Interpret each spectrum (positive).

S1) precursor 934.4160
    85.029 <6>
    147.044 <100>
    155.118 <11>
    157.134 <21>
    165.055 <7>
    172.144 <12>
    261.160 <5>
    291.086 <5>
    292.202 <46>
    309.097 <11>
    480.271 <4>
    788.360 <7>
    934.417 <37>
Best ion formula, uncertain: C45H64N3O18+. Retention time: 229 s.

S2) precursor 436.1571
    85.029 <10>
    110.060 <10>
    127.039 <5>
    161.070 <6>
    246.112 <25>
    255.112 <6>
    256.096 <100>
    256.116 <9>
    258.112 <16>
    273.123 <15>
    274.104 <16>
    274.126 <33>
Precursor loses C6H10O5 to 274.104. Low-mass fragments fit 110.060 C6H8NO+, 85.029 C4H5O2+. Retention time: 230 s.

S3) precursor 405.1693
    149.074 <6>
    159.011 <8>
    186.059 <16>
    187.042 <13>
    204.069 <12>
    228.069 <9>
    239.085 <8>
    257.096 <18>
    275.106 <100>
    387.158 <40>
Precursor loses H2O to 387.158. Fragments: 387.158 C17H27N2O6S+, 275.106 C11H19N2O4S+. Best ion formula, uncertain: C17H29N2O7S+. Retention time: 231 s.
Ranked candidates for C17H28N2O7S [M+H]+: 0.38 CC(C)(CO)C(O)C(=O)NCCC(=O)NCCSC(=O)CC1CCC(=O)O1; 0.62 none of these

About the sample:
Source given for the study: Viridiplantae
Acquired on: Orbitrap Fusion
Sample: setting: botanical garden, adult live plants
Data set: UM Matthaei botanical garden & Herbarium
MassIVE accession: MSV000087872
